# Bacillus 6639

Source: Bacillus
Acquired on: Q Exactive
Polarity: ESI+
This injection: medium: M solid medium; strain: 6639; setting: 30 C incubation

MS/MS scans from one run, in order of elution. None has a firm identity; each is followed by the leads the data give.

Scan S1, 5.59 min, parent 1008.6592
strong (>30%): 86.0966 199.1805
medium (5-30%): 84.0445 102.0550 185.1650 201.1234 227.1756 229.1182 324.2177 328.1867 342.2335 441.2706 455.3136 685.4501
Ion C51H90N7O13+, likely [M+H]+ of C51H89N7O13; structure open. Likely class: Peptidomimetics. (p = 0.99).
Fragment ions: m/z 84.0445 C4H6NO+; m/z 86.0966 C5H12N+; m/z 102.0550 C4H8NO2+; m/z 185.1650 C10H21N2O+; m/z 199.1805 C11H23N2O+; m/z 201.1234 C9H17N2O3+; m/z 227.1756 C12H23N2O2+; m/z 229.1182 C10H17N2O4+; m/z 328.1867 C15H26N3O5+; m/z 342.2335 C26H30+•
Chance of each structure for C51H89N7O13 [M+H]+: Surfactin A, CC(C)CCCCCCCC1CC(=O)NC(CCC(=O)O)C(=O)NC(CC(C)C)C(=O)NC(CC(C)C)C(=O)NC(C(C)C)C(=O)NC(CC(=O)O)C(=O)NC(CC(C)C)C(=O)NC(CC(C)C)C(=O)O1 0.30; CCC(C)CCCCCCC1CC(=O)NC(CCC(=O)O)C(=O)NC(CC(C)C)C(=O)NC(CC(C)C)C(=O)NC(C(C)C)C(=O)NC(CC(=O)O)C(=O)NC(CC(C)C)C(=O)NC(C(C)CC)C(=O)O1 0.16; CCC(C)CCCCCCC1CC(=O)NC(CCC(=O)O)C(=O)NC(CC(C)C)C(=O)NC(CC(C)C)C(=O)NC(C(C)C)C(=O)NC(CC(=O)O)C(=O)NC(CC(C)C)C(=O)NC(CC(C)C)C(=O)O1 0.16; CCC(C)C1NC(=O)C(CC(C)C)NC(=O)C(CC(=O)O)NC(=O)C(C(C)C)NC(=O)C(CC(C)C)NC(=O)C(CC(C)C)NC(=O)C(CCC(=O)O)NC(=O)CC(CCCCCCCC(C)C)OC1=O 0.13; not listed 0.25

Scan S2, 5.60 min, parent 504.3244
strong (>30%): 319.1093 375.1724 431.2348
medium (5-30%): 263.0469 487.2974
[M+NH4]+ of C29H43O4P; best candidate, uncertain: CC(C)(C)c1cc2c(c(C(C)(C)C)c1)OP(=O)(O)Oc1c(cc(C(C)(C)C)cc1C(C)(C)C)C2. (p = 0.63).
Fragment ions: m/z 263.0469 C13H12O4P+; m/z 319.1093 C17H20O4P+; m/z 375.1724 C21H28O4P+; m/z 431.2348 C25H36O4P+; m/z 487.2974 C29H44O4P+
Chance of each structure for C29H43O4P [M+NH4]+: CC(C)(C)c1cc2c(c(C(C)(C)C)c1)OP(=O)(O)Oc1c(cc(C(C)(C)C)cc1C(C)(C)C)C2 0.63; not listed 0.37

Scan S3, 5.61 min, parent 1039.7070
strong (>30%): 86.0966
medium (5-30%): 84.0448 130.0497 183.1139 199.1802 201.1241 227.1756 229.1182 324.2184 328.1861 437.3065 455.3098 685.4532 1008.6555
By mass alone: 130.0497 C5H8NO3+, 86.0966 C5H12N+, 84.0448 C4H6NO+. Formula: undetermined. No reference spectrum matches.

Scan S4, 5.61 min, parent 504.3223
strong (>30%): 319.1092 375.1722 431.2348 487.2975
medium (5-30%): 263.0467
[M+NH4]+ of C29H43O4P; best candidate, uncertain: CC(C)(C)c1cc2c(c(C(C)(C)C)c1)OP(=O)(O)Oc1c(cc(C(C)(C)C)cc1C(C)(C)C)C2. (p = 0.63).
Fragment ions: m/z 263.0467 C13H12O4P+; m/z 319.1092 C17H20O4P+; m/z 375.1722 C21H28O4P+; m/z 431.2348 C25H36O4P+; m/z 487.2975 C29H44O4P+
Chance of each structure for C29H43O4P [M+NH4]+: CC(C)(C)c1cc2c(c(C(C)(C)C)c1)OP(=O)(O)Oc1c(cc(C(C)(C)C)cc1C(C)(C)C)C2 0.63; not listed 0.37

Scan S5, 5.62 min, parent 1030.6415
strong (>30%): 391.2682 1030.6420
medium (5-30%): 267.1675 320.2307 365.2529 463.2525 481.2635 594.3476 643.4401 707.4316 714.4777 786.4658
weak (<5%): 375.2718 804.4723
Ion C51H89N7NaO13+, likely [M+Na]+ of C51H89N7O13; structure open. (p = 0.95).
Chance of each structure for C51H89N7O13 [M+Na]+: Surfactin A, CC(C)CCCCCCCC1CC(=O)NC(CCC(=O)O)C(=O)NC(CC(C)C)C(=O)NC(CC(C)C)C(=O)NC(C(C)C)C(=O)NC(CC(=O)O)C(=O)NC(CC(C)C)C(=O)NC(CC(C)C)C(=O)O1 0.19; CCC(C)C1NC(=O)C(CC(C)C)NC(=O)C(CC(=O)O)NC(=O)C(C(C)C)NC(=O)C(CC(C)C)NC(=O)C(CC(C)C)NC(=O)C(CCC(=O)O)NC(=O)CC(CCCCCCCC(C)C)OC1=O 0.09; CCC(C)CCCCCCC1CC(=O)NC(CCC(=O)O)C(=O)NC(CC(C)C)C(=O)NC(CC(C)C)C(=O)NC(C(C)C)C(=O)NC(CC(=O)O)C(=O)NC(CC(C)C)C(=O)NC(CC(C)C)C(=O)O1 0.09; CCC(C)CCCCCCC1CC(=O)NC(CCC(=O)O)C(=O)NC(CC(C)C)C(=O)NC(CC(C)C)C(=O)NC(C(C)C)C(=O)NC(CC(=O)O)C(=O)NC(CC(C)C)C(=O)NC(C(C)CC)C(=O)O1 0.07; Gageostatin C, CCC(C)CC(C)CCCC=CC(=O)NC(CCC(=O)O)C(=O)NC(CC(C)C)C(=O)NC(CC(C)C)C(=O)NC(C(=O)NC(CC(=O)O)C(=O)NC(CC(C)C)C(=O)NC(CC(C)C)C(=O)O)C(C)C 0.04; not listed 0.52

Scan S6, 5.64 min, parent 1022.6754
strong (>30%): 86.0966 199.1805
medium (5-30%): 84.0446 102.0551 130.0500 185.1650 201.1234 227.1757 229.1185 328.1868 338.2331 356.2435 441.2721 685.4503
Ion C52H92N7O13+, likely [M+H]+ of C52H91N7O13; structure open. (p = 1.00).
Fragment ions: m/z 84.0446 C4H6NO+; m/z 86.0966 C5H12N+; m/z 102.0551 C4H8NO2+; m/z 130.0500 C5H8NO3+; m/z 185.1650 C10H21N2O+; m/z 199.1805 C11H23N2O+; m/z 201.1234 C9H17N2O3+; m/z 227.1757 C12H23N2O2+; m/z 229.1185 C10H17N2O4+; m/z 328.1868 C15H26N3O5+; m/z 441.2721 C21H37N4O6+
Chance of each structure for C52H91N7O13 [M+H]+: Surfactin B, CC(C)CCCCCCCCC1CC(=O)NC(CCC(=O)O)C(=O)NC(CC(C)C)C(=O)NC(CC(C)C)C(=O)NC(C(C)C)C(=O)NC(CC(=O)O)C(=O)NC(CC(C)C)C(=O)NC(CC(C)C)C(=O)O1 0.30; CCC(C)CCCCCCCC1CC(=O)NC(CCC(=O)O)C(=O)NC(CC(C)C)C(=O)NC(CC(C)C)C(=O)NC(C(C)C)C(=O)NC(CC(=O)O)C(=O)NC(CC(C)C)C(=O)NC(CC(C)C)C(=O)O1 0.17; CCC(C)C1NC(=O)C(CC(C)C)NC(=O)C(CC(=O)O)NC(=O)C(C(C)C)NC(=O)C(CC(C)C)NC(=O)C(CC(C)C)NC(=O)C(CCC(=O)O)NC(=O)CC(CCCCCCCCC(C)C)OC1=O 0.16; Surfactin, CCCCCCCCCCCC1CC(=O)NC(CCC(=O)O)C(=O)NC(CC(C)C)C(=O)NC(CC(C)C)C(=O)NC(C(C)C)C(=O)NC(CC(=O)O)C(=O)NC(CC(C)C)C(=O)NC(CC(C)C)C(=O)O1 0.09; not listed 0.28

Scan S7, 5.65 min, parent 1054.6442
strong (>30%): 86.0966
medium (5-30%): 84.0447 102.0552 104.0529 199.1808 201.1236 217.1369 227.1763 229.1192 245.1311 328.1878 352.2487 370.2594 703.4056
By mass alone: 102.0552 C4H8NO2+, 86.0966 C5H12N+, 84.0447 C4H6NO+. Formula: undetermined. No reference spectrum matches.

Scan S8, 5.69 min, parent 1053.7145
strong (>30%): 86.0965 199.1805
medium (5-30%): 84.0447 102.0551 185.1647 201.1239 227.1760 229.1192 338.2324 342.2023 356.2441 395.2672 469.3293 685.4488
Tentatively CCCCCCCCCCCCCC1CC(=O)NC(CCC(=O)O)C(=O)NC(C(C)C)C(=O)NC(CC(C)C)C(=O)NC(C(C)C)C(=O)NC(CC(=O)O)C(=O)NC(CC(C)C)C(=O)NC(CC(C)C)C(=O)O1 or a related isomer (C53H93N7O13, [M+NH4]+). Likely class: Peptidomimetics. (p = 0.53).
Fragment ions: m/z 84.0447 C4H6NO+; m/z 86.0965 C5H12N+; m/z 102.0551 C4H8NO2+; m/z 185.1647 C10H21N2O+; m/z 199.1805 C11H23N2O+; m/z 201.1239 C9H17N2O3+; m/z 227.1760 C12H23N2O2+; m/z 338.2324 C19H32NO4+; m/z 342.2023 C16H28N3O5+; m/z 395.2672 C21H31N8+

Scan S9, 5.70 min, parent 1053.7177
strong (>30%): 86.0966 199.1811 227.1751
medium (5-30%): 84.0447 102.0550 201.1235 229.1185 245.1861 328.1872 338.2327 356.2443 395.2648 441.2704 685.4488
Tentatively CCCCCCCCCCCCCC1CC(=O)NC(CCC(=O)O)C(=O)NC(C(C)C)C(=O)NC(CC(C)C)C(=O)NC(C(C)C)C(=O)NC(CC(=O)O)C(=O)NC(CC(C)C)C(=O)NC(CC(C)C)C(=O)O1 or a related isomer (C53H93N7O13, [M+NH4]+). (p = 0.52).
Fragment ions: m/z 84.0447 C4H6NO+; m/z 86.0966 C5H12N+; m/z 102.0550 C4H8NO2+; m/z 199.1811 C11H23N2O+; m/z 201.1235 C9H17N2O3+; m/z 227.1751 C12H23N2O2+; m/z 229.1185 C10H17N2O4+; m/z 245.1861 C12H25N2O3+; m/z 338.2327 C19H32NO4+

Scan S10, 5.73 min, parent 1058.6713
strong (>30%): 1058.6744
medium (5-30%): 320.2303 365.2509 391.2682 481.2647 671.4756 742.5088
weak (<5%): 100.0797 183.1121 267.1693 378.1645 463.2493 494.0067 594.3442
Ion C53H93N7NaO13+, likely [M+Na]+ of C53H93N7O13; structure open. Likely class: Peptidomimetics. (p = 0.90).
Fragment ions: m/z 183.1121 C9H15N2O2+; m/z 267.1693 C12H21N5O2+•; m/z 365.2509 C14H33N6O5+; m/z 1058.6744 C53H93N7NaO13+ (precursor)
Chance of each structure for C53H93N7O13 [M+Na]+: Surfactin C, CC(C)CCCCCCCCCC1CC(O)=NC(CCC(=O)O)C(O)=NC(CC(C)C)C(O)=NC(CC(C)C)C(O)=NC(C(C)C)C(O)=NC(CC(=O)O)C(O)=NC(CC(C)C)C(O)=NC(CC(C)C)C(=O)O1 0.30; CC(C)CCCCCCCCCCC1OC(=O)C(CC(C)C)NC(=O)C(CC(C)C)NC(=O)C(CC(=O)O)NC(=O)C(C(C)C)NC(=O)C(CC(C)C)NC(=O)C(CC(C)C)NC(=O)C(CCC(=O)O)NC1=O 0.10; CCCCCCCCCCCCC1CC(=O)NC(CCC(=O)O)C(=O)NC(CC(C)C)C(=O)NC(CC(C)C)C(=O)NC(C(C)C)C(=O)NC(CC(=O)O)C(=O)NC(CC(C)C)C(=O)NC(CC(C)C)C(=O)O1 0.10; CCC(C)CCCCCCCCC1CC(O)=NC(CCC(=O)O)C(O)=NC(CC(C)C)C(O)=NC(CC(C)C)C(O)=NC(C(C)C)C(O)=NC(CC(=O)O)C(O)=NC(CC(C)C)C(O)=NC(CC(C)C)C(=O)O1 0.06; CCC(C)CCCCCCCCC1CC(=O)NC(CCC(=O)O)C(=O)NC(CC(C)C)C(=O)NC(CC(C)C)C(=O)NC(C(C)C)C(=O)NC(CC(=O)O)C(=O)NC(CC(C)C)C(=O)NC(C(C)CC)C(=O)O1 0.06; not listed 0.38

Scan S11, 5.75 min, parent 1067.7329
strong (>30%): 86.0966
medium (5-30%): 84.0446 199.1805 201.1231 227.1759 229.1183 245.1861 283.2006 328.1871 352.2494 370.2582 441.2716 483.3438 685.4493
Ion C54H99N8O13+, likely [M+NH4]+ of C54H95N7O13; structure open. Likely class: Peptidomimetics. (p = 0.94).
Fragment ions: m/z 84.0446 C4H6NO+; m/z 86.0966 C5H12N+; m/z 199.1805 C11H23N2O+; m/z 201.1231 C9H17N2O3+; m/z 227.1759 C12H23N2O2+; m/z 229.1183 C10H17N2O4+; m/z 245.1861 C12H25N2O3+; m/z 370.2582 C20H36NO5+
Chance of each structure for C54H95N7O13 [M+NH4]+: Surfactin D, CC(C)CCCCCCCCCCC1CC(=O)NC(CCC(=O)O)C(=O)NC(CC(C)C)C(=O)NC(CC(C)C)C(=O)NC(C(C)C)C(=O)NC(CC(=O)O)C(=O)NC(CC(C)C)C(=O)NC(CC(C)C)C(=O)O1 0.10; not listed 0.90

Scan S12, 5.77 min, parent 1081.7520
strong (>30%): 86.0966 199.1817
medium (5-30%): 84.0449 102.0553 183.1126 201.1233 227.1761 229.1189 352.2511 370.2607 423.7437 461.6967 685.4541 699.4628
Ion formula probably C55H101N8O13+. This ion alone may not settle the call. (p = 0.86).
Fragment ions: m/z 84.0449 C4H6NO+; m/z 86.0966 C5H12N+; m/z 102.0553 C4H8NO2+; m/z 183.1126 C9H15N2O2+; m/z 201.1233 C9H17N2O3+; m/z 227.1761 C12H23N2O2+; m/z 370.2607 C21H32N5O+

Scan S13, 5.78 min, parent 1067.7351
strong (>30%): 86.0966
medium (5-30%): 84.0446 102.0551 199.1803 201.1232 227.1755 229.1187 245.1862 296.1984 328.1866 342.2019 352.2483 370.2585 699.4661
Ion C54H99N8O13+, likely [M+NH4]+ of C54H95N7O13; structure open. Likely class: Peptidomimetics. (p = 0.96).
Fragment ions: m/z 84.0446 C4H6NO+; m/z 86.0966 C5H12N+; m/z 102.0551 C4H8NO2+; m/z 199.1803 C11H23N2O+; m/z 201.1232 C9H17N2O3+; m/z 227.1755 C12H23N2O2+; m/z 229.1187 C10H17N2O4+; m/z 245.1862 C12H25N2O3+; m/z 328.1866 C15H26N3O5+; m/z 342.2019 C16H28N3O5+; m/z 352.2483 C20H34NO4+; m/z 370.2585 C20H36NO5+
Chance of each structure for C54H95N7O13 [M+NH4]+: Surfactin D, CC(C)CCCCCCCCCCC1CC(=O)NC(CCC(=O)O)C(=O)NC(CC(C)C)C(=O)NC(CC(C)C)C(=O)NC(C(C)C)C(=O)NC(CC(=O)O)C(=O)NC(CC(C)C)C(=O)NC(CC(C)C)C(=O)O1 0.10; not listed 0.90

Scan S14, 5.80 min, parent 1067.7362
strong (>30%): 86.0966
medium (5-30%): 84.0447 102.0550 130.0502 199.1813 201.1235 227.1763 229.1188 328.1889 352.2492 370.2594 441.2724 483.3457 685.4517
Ion C54H99N8O13+, likely [M+NH4]+ of C54H95N7O13; structure open. Likely class: Peptidomimetics. (p = 0.96).
Fragment ions: m/z 84.0447 C4H6NO+; m/z 86.0966 C5H12N+; m/z 102.0550 C4H8NO2+; m/z 130.0502 C5H8NO3+; m/z 199.1813 C11H23N2O+; m/z 201.1235 C9H17N2O3+; m/z 227.1763 C12H23N2O2+; m/z 229.1188 C10H17N2O4+; m/z 328.1889 C16H22N7O+
Chance of each structure for C54H95N7O13 [M+NH4]+: Surfactin D, CC(C)CCCCCCCCCCC1CC(=O)NC(CCC(=O)O)C(=O)NC(CC(C)C)C(=O)NC(CC(C)C)C(=O)NC(C(C)C)C(=O)NC(CC(=O)O)C(=O)NC(CC(C)C)C(=O)NC(CC(C)C)C(=O)O1 0.10; not listed 0.90

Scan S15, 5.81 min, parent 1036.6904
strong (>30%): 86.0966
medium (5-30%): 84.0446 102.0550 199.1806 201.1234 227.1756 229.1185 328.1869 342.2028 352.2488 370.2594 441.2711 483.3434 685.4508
Ion C53H94N7O13+, likely [M+H]+ of C53H93N7O13; structure open. (p = 1.00).
Fragment ions: m/z 84.0446 C4H6NO+; m/z 86.0966 C5H12N+; m/z 102.0550 C4H8NO2+; m/z 199.1806 C11H23N2O+; m/z 201.1234 C9H17N2O3+; m/z 227.1756 C12H23N2O2+; m/z 229.1185 C10H17N2O4+; m/z 328.1869 C15H26N3O5+
Chance of each structure for C53H93N7O13 [M+H]+: Surfactin C, CC(C)CCCCCCCCCC1CC(O)=NC(CCC(=O)O)C(O)=NC(CC(C)C)C(O)=NC(CC(C)C)C(O)=NC(C(C)C)C(O)=NC(CC(=O)O)C(O)=NC(CC(C)C)C(O)=NC(CC(C)C)C(=O)O1 0.30; CCCCCCCCCCCCC1CC(=O)NC(CCC(=O)O)C(=O)NC(CC(C)C)C(=O)NC(CC(C)C)C(=O)NC(C(C)C)C(=O)NC(CC(=O)O)C(=O)NC(CC(C)C)C(=O)NC(CC(C)C)C(=O)O1 0.15; CC(C)CCCCCCCCCCC1OC(=O)C(CC(C)C)NC(=O)C(CC(C)C)NC(=O)C(CC(=O)O)NC(=O)C(C(C)C)NC(=O)C(CC(C)C)NC(=O)C(CC(C)C)NC(=O)C(CCC(=O)O)NC1=O 0.07; CCC(C)CCCCCCCCC1CC(O)=NC(CCC(=O)O)C(O)=NC(CC(C)C)C(O)=NC(CC(C)C)C(O)=NC(C(C)C)C(O)=NC(CC(=O)O)C(O)=NC(CC(C)C)C(O)=NC(CC(C)C)C(=O)O1 0.06; CCC(C)CCCCCCCCC1CC(=O)NC(CCC(=O)O)C(=O)NC(CC(C)C)C(=O)NC(CC(C)C)C(=O)NC(C(C)C)C(=O)NC(CC(=O)O)C(=O)NC(CC(C)C)C(=O)NC(C(C)CC)C(=O)O1 0.05; not listed 0.37
